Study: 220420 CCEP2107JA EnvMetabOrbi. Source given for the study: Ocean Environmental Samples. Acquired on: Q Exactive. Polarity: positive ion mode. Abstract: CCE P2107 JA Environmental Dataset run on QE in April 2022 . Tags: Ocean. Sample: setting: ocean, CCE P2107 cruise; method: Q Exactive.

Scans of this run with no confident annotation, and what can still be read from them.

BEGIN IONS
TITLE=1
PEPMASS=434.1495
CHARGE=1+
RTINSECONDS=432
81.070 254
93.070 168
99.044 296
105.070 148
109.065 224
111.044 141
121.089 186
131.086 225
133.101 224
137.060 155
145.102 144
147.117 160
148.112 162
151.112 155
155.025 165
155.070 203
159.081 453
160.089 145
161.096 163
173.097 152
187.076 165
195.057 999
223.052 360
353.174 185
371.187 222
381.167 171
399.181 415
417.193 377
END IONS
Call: Small ions: 155.070 C8H11O3+, 151.112 C10H15O+, 148.112 C10H14N+, 147.117 C11H15+, 145.102 C11H13+, 137.060 C8H9O2+, 131.086 C10H11+, 111.044 C6H7O2+, 109.065 C7H9O+, 105.070 C8H9+, 99.044 C5H7O2+, 93.070 C7H9+, 81.070 C6H9+. No confident formula. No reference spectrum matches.

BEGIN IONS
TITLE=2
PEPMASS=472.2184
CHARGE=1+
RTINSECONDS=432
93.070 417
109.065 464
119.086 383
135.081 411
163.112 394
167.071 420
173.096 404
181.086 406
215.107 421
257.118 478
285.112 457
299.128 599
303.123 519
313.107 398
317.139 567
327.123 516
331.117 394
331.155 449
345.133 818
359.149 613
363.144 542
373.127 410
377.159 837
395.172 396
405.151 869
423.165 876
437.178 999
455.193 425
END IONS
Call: Ion formula C22H34NO10+; adduct and structure open. Confidence 0.99.
Fragment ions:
423.165 = C21H27O9+ (CH7NO lost)
377.159 = C20H25O7+ (C2H9NO3 lost)
363.144 = C19H23O7+
359.149 = C20H23O6+
345.133 = C19H21O6+
331.155 = C19H23O5+
327.123 = C19H19O5+
257.118 = C16H17O3+
215.107 = C14H15O2+
181.086 = C10H13O3+
173.096 = C12H13O+
167.071 = C9H11O3+
163.112 = C11H15O+
135.081 = C9H11O+
119.086 = C9H11+
109.065 = C7H9O+
93.070 = C7H9+

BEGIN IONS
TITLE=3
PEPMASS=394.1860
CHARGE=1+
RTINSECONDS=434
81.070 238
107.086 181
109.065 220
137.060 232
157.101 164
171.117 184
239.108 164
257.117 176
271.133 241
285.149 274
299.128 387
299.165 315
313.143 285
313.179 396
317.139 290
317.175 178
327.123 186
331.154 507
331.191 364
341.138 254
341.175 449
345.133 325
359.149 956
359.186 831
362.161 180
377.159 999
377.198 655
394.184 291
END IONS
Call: Likely formula C20H24O7 ([M+NH4]+, ion C20H28NO7+). Confidence 0.91.
Fragment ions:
394.184 = precursor
362.161 = C19H24NO6+ (CH4O lost)
359.149 = C20H23O6+ (H2O + NH3 lost)
345.133 = C19H21O6+ (CH7NO lost)
341.138 = C20H21O5+ (2 H2O + NH3 lost)
331.154 = C19H23O5+ (CH5NO2 lost)
327.123 = C19H19O5+ (CH9NO2 lost)
317.175 = C19H25O4+ (CH3NO3 lost)
317.139 = C18H21O5+ (C2H7NO2 lost)
313.143 = C19H21O4+ (CH7NO3 lost)
299.165 = C19H23O3+ (CH5NO4 lost)
299.128 = C18H19O4+ (C2H9NO3 lost)
285.149 = C18H21O3+
271.133 = C17H19O3+
257.117 = C16H17O3+
171.117 = C13H15+
157.101 = C12H13+
137.060 = C8H9O2+
109.065 = C7H9O+
107.086 = C8H11+
81.070 = C6H9+

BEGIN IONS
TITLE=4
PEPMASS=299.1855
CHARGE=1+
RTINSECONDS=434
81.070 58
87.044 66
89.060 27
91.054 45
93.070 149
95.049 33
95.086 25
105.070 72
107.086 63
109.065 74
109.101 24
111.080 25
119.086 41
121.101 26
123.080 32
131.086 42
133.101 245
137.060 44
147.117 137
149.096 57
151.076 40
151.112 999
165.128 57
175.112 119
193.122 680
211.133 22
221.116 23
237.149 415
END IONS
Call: [M+H]+ of C16H26O5; a weak lead is CCC=CCC1C(=O)CCC1CC(=O)OCCOCCO or something close to it. Confidence 0.51.
Possible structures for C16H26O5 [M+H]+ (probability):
CCC=CCC1C(=O)CCC1CC(=O)OCCOCCO 0.44
other 0.56
Fragment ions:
237.149 = C14H21O3+ (C2H6O2 lost)
193.122 = C12H17O2+
165.128 = C11H17O+
151.112 = C10H15O+
149.096 = C10H13O+
147.117 = C11H15+
137.060 = C8H9O2+
131.086 = C10H11+
119.086 = C9H11+
109.065 = C7H9O+
107.086 = C8H11+
105.070 = C8H9+
93.070 = C7H9+
91.054 = C7H7+
87.044 = C4H7O2+
81.070 = C6H9+

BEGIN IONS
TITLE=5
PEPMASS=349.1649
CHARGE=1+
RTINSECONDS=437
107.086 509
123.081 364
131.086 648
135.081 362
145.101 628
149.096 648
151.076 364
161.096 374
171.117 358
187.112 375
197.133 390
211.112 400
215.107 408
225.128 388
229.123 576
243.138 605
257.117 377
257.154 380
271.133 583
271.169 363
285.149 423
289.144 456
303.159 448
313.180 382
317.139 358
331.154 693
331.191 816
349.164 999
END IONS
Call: Ion formula C19H25O6+; adduct and structure open. Confidence 1.00.
Fragment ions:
349.164 = precursor
331.154 = C19H23O5+ (H2O lost)
317.139 = C18H21O5+ (CH4O lost)
303.159 = C18H23O4+ (CH2O2 lost)
289.144 = C17H21O4+ (C2H4O2 lost)
285.149 = C18H21O3+ (CH2O2 + H2O lost)
271.169 = C18H23O2+ (CH2O4 lost)
271.133 = C17H19O3+ (C2H6O3 lost)
257.154 = C17H21O2+ (C2H4O4 lost)
257.117 = C16H17O3+ (C3H8O3 lost)
243.138 = C16H19O2+
229.123 = C15H17O2+
225.128 = C16H17O+
215.107 = C14H15O2+
211.112 = C15H15O+
197.133 = C15H17+
187.112 = C13H15O+
171.117 = C13H15+
161.096 = C11H13O+
151.076 = C9H11O2+
149.096 = C10H13O+
145.101 = C11H13+
135.081 = C9H11O+
131.086 = C10H11+
123.081 = C8H11O+
107.086 = C8H11+

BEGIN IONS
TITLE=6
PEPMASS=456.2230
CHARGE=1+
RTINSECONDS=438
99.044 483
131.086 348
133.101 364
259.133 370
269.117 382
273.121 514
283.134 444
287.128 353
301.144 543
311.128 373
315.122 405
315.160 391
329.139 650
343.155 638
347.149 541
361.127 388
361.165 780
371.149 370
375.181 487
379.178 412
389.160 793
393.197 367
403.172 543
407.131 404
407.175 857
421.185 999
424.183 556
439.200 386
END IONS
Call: Ion formula C22H34NO9+; adduct and structure open. Confidence 1.00.
Fragment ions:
389.160 = C21H25O7+ (CH9NO2 lost)
375.181 = C21H27O6+ (CH7NO3 lost)
371.149 = C21H23O6+ (CH11NO3 lost)
361.165 = C20H25O6+ (C2H9NO3 lost)
347.149 = C19H23O6+
343.155 = C20H23O5+
329.139 = C19H21O5+
315.160 = C19H23O4+
311.128 = C19H19O4+
273.121 = C12H19NO6+•
259.133 = C16H19O3+
131.086 = C10H11+
99.044 = C5H7O2+

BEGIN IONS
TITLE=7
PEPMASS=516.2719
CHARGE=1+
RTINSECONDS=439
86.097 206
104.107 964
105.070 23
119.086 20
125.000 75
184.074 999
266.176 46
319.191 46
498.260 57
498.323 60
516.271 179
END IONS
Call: A weak lead: LPC 17:5;O, C25H42NO8P, [M+H]+. Confidence 0.75.
Fragment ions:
516.271 = precursor
319.191 = C19H27O4+
266.176 = C15H24NO3+
184.074 = C5H15NO4P+
125.000 = C2H6O4P+
104.107 = C5H14NO+
86.097 = C5H12N+

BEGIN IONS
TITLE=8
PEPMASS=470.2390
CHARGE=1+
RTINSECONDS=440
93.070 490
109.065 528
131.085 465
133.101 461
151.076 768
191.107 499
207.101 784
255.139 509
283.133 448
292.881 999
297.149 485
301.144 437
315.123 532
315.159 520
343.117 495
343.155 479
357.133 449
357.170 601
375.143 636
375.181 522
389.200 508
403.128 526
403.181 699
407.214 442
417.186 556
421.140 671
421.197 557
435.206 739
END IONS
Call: Ion formula C23H36NO9+; adduct and structure open.

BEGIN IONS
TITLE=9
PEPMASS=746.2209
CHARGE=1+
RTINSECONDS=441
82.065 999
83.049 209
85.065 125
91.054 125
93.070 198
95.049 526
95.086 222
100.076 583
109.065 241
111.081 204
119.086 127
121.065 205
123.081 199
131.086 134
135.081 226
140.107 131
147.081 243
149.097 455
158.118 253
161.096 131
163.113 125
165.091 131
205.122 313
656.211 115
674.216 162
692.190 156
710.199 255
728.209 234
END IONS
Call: Precursor loses 2 H2O to 710.199, 3 H2O to 692.190. Tentative formulas, best first: C24H44NO25+, score 0.68. The first would be C24H43NO25 as [M+H]+. Assuming C24H44NO25+: fragment formulas: 728.209 C24H42NO24+, 710.199 C24H40NO23+, 692.190 C24H38NO22+, 205.122 C13H17O2+, 165.091 C10H13O2+, 163.113 C11H15O+, 161.096 C11H13O+, 158.118 C8H16NO2+, 149.097 C10H13O+, 147.081 C10H11O+, 140.107 C8H14NO+, 135.081 C9H11O+, 131.086 C10H11+, 123.081 C8H11O+, 121.065 C8H9O+, 119.086 C9H11+, 111.081 C7H11O+, 109.065 C7H9O+, 100.076 C5H10NO+, 95.086 C7H11+, 95.049 C6H7O+, 93.070 C7H9+, 91.054 C7H7+, 85.065 C5H9O+, 83.049 C5H7O+, 82.065 C5H8N+. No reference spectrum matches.

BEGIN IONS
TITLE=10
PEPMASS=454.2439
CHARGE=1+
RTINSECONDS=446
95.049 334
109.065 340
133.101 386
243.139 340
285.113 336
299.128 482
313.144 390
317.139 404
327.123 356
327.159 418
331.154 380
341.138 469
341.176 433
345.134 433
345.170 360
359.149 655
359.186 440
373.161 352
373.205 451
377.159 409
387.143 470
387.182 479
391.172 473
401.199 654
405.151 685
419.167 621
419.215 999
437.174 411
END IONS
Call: Likely formula C23H32O8 ([M+NH4]+, ion C23H36NO8+).

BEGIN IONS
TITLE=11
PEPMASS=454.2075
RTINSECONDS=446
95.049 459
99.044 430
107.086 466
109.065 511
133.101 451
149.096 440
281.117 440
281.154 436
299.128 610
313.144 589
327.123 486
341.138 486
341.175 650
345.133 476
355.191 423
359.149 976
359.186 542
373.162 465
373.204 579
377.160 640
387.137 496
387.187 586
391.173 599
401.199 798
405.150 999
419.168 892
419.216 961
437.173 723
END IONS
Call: Likely formula C22H28O9 ([M+NH4]+, ion C22H32NO9+). Confidence 0.93.
Fragment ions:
377.160 = C20H25O7+ (C2H7NO2 lost)
359.186 = C21H27O5+ (CH5NO4 lost)
359.149 = C20H23O6+ (C2H9NO3 lost)
345.133 = C19H21O6+
341.175 = C21H25O4+
341.138 = C20H21O5+
327.123 = C19H19O5+
313.144 = C19H21O4+
281.154 = C19H21O2+
149.096 = C10H13O+
109.065 = C7H9O+
107.086 = C8H11+
99.044 = C5H7O2+
95.049 = C6H7O+

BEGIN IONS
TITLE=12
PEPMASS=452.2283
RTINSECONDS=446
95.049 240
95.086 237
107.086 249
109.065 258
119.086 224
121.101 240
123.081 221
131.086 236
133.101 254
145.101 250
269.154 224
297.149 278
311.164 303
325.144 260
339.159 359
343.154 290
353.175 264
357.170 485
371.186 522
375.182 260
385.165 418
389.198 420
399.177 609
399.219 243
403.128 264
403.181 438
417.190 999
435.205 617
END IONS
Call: Likely formula C23H30O8 ([M+NH4]+, ion C23H34NO8+). Confidence 0.96.
Fragment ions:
385.165 = C22H25O6+ (CH9NO2 lost)
371.186 = C22H27O5+ (CH7NO3 lost)
357.170 = C21H25O5+ (C2H9NO3 lost)
353.175 = C22H25O4+ (CH9NO4 lost)
343.154 = C20H23O5+
339.159 = C21H23O4+
325.144 = C20H21O4+
311.164 = C20H23O3+
269.154 = C18H21O2+
145.101 = C11H13+
131.086 = C10H11+
123.081 = C8H11O+
121.101 = C9H13+
119.086 = C9H11+
109.065 = C7H9O+
107.086 = C8H11+
95.086 = C7H11+
95.049 = C6H7O+

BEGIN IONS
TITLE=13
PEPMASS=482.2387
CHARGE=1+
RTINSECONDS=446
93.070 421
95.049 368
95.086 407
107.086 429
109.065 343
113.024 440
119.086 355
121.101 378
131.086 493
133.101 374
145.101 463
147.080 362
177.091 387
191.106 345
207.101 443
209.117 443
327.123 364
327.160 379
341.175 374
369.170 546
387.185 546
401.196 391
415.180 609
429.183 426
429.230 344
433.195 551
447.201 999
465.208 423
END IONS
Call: Likely formula C24H32O9 ([M+NH4]+, ion C24H36NO9+). A better scan would help confirm this. Confidence 0.89.
Fragment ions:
447.201 = C24H31O8+ (H2O + NH3 lost)
401.196 = C23H29O6+ (CH7NO3 lost)
369.170 = C22H25O5+
341.175 = C21H25O4+
209.117 = C12H17O3+
207.101 = C12H15O3+
191.106 = C12H15O2+
177.091 = C11H13O2+
147.080 = C10H11O+
145.101 = C11H13+
131.086 = C10H11+
121.101 = C9H13+
119.086 = C9H11+
113.024 = C5H5O3+
109.065 = C7H9O+
107.086 = C8H11+
95.086 = C7H11+
95.049 = C6H7O+
93.070 = C7H9+

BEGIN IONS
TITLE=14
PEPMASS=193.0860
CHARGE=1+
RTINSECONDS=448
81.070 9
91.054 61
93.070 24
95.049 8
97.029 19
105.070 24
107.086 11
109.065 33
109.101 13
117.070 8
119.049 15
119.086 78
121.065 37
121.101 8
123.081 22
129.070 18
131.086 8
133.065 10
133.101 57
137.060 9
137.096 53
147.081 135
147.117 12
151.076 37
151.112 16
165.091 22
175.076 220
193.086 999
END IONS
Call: Likely formula C11H12O3 ([M+H]+, ion C11H13O3+). A better scan would help confirm this. Confidence 0.76.
Fragment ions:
193.086 = precursor
175.076 = C11H11O2+ (H2O lost)
165.091 = C10H13O2+ (CO lost)
151.076 = C9H11O2+ (C2H2O lost)
147.081 = C10H11O+ (CH2O2 lost)
137.096 = C9H13O+ (C2O2 lost)
137.060 = C8H9O2+ (C3H4O lost)
133.065 = C9H9O+ (C2H4O2 lost)
129.070 = C10H9+ (CH2O2 + H2O lost)
123.081 = C8H11O+ (C3H2O2 lost)
121.065 = C8H9O+ (C3H4O2 lost)
119.086 = C9H11+ (C2H2O3 lost)
119.049 = C8H7O+ (C3H6O2 lost)
109.101 = C8H13+ (C3O3 lost)
109.065 = C7H9O+ (C4H4O2 lost)
107.086 = C8H11+ (C3H2O3 lost)
105.070 = C8H9+ (C3H4O3 lost)
97.029 = C5H5O2+ (C6H8O lost)
93.070 = C7H9+
91.054 = C7H7+
81.070 = C6H9+

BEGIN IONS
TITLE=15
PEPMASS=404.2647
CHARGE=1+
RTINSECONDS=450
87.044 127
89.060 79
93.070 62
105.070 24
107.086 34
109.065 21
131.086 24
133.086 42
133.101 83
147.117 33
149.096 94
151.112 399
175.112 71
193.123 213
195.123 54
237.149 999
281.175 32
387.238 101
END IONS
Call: Likely formula C20H34O7 ([M+NH4]+, ion C20H38NO7+). Some main peaks are unassigned, so the spectrum may be mixed.
